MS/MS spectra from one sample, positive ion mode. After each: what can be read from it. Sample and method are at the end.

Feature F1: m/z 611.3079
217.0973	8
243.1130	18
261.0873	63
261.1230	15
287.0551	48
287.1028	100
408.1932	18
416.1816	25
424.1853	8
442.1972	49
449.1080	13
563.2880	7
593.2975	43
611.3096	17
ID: Losses from the precursor: H2O to 593.2975. Candidate ion formulas, none certain: C32H43N4O8+, score 0.36. Collision energy 27.5.

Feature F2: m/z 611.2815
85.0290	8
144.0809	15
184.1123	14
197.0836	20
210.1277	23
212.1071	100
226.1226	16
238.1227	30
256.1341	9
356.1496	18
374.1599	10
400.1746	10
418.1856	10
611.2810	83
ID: Fragments with one fitting formula: 144.0809 C10H10N+, 85.0290 C4H5O2+. Candidate ion formulas, none certain: C29H43N2O12+, score 0.29. Collision energy 27.5.

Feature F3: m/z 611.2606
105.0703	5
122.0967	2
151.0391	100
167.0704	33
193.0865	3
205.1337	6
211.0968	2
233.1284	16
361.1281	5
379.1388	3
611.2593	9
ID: Candidate ion formulas, none certain: C32H39N2O10+, score 0.27. Collision energy 27.5.

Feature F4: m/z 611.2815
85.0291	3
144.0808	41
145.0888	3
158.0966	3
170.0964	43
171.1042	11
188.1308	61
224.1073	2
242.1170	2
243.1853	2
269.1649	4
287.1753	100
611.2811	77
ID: Losses from the precursor: C12H20O10 to 287.1753. Fragments with one fitting formula: 170.0964 C12H12N+, 144.0808 C10H10N+. Candidate ion formulas, none certain: C29H43N2O12+, score 0.30. Collision energy 27.5.

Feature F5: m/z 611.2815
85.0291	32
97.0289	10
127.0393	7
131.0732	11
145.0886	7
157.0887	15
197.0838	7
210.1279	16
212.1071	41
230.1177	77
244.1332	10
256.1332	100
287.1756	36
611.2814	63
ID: Losses from the precursor: C12H20O10 to 287.1756. Fragments with one fitting formula: 127.0393 C6H7O3+, 97.0289 C5H5O2+, 85.0291 C4H5O2+. Candidate ion formulas, none certain: C29H43N2O12+, score 0.23. Collision energy 27.5.

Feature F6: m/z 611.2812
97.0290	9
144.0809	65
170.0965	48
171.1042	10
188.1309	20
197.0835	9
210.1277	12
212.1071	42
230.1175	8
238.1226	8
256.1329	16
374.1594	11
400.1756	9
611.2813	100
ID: Fragments with one fitting formula: 170.0965 C12H12N+, 144.0809 C10H10N+, 97.0290 C5H5O2+. Candidate ion formulas, none certain: C29H43N2O12+, score 0.24. Collision energy 27.5.

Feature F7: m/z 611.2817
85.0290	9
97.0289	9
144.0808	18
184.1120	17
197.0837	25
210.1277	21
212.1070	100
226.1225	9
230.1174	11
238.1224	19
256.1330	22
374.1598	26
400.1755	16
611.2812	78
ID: Fragments with one fitting formula: 144.0808 C10H10N+, 97.0289 C5H5O2+, 85.0290 C4H5O2+. Candidate ion formulas, none certain: C29H43N2O12+, score 0.27. Collision energy 27.5.

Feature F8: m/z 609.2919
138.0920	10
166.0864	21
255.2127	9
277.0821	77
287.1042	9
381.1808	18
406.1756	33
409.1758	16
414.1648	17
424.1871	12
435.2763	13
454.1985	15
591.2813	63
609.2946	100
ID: Losses from the precursor: H2O to 591.2813. Fragments with one fitting formula: 138.0920 C8H12NO+. Collision energy 27.5.

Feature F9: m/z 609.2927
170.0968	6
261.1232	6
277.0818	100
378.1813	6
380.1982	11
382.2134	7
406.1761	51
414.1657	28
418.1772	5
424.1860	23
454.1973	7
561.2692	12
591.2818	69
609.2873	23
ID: Losses from the precursor: H2O to 591.2818. Fragments with one fitting formula: 170.0968 C12H12N+. Candidate ion formulas, none certain: C32H41N4O8+, score 0.35. Collision energy 27.5.

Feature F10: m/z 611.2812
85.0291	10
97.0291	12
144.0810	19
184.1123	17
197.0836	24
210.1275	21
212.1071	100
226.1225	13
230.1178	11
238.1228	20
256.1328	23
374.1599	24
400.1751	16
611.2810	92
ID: Fragments with one fitting formula: 144.0810 C10H10N+, 97.0291 C5H5O2+, 85.0291 C4H5O2+. Candidate ion formulas, none certain: C29H43N2O12+, score 0.29. Collision energy 27.5.

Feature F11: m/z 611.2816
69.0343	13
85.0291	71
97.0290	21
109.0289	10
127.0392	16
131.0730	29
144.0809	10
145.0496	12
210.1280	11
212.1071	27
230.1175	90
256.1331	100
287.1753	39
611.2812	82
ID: Losses from the precursor: C12H20O10 to 287.1753. Fragments with one fitting formula: 144.0809 C10H10N+, 127.0392 C6H7O3+, 109.0289 C6H5O2+, 97.0290 C5H5O2+, 85.0291 C4H5O2+. Candidate ion formulas, none certain: C29H43N2O12+, score 0.28. Collision energy 27.5.

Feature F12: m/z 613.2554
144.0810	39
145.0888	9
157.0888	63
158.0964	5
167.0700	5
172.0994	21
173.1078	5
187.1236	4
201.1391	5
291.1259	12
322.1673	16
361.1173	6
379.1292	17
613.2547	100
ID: Fragments with one fitting formula: 173.1078 C11H13N2+, 158.0964 C11H12N+, 144.0810 C10H10N+. Candidate ion formulas, none certain: C35H37N2O8+, score 0.17. Collision energy 27.5.

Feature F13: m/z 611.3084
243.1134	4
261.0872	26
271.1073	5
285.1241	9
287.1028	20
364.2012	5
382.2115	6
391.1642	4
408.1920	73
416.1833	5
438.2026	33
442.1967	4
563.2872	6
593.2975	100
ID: Losses from the precursor: H2O to 593.2975. Candidate ion formulas, none certain: C32H43N4O8+, score 0.30. Collision energy 27.5.

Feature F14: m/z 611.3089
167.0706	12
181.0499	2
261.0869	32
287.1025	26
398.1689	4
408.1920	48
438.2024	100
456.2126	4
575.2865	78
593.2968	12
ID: Candidate ion formulas, none certain: C32H43N4O8+, score 0.10. Collision energy 27.5.

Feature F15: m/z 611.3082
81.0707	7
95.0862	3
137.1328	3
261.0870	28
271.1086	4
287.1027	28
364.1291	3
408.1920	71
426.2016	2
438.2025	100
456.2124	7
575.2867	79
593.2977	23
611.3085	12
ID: Losses from the precursor: H2O to 593.2977, 2 H2O to 575.2867. Candidate ion formulas, none certain: C32H43N4O8+, score 0.36. Collision energy 27.5.

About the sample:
Species named by the depositors: Selaginella moellendorffii
MS platform: Q Exactive
Title: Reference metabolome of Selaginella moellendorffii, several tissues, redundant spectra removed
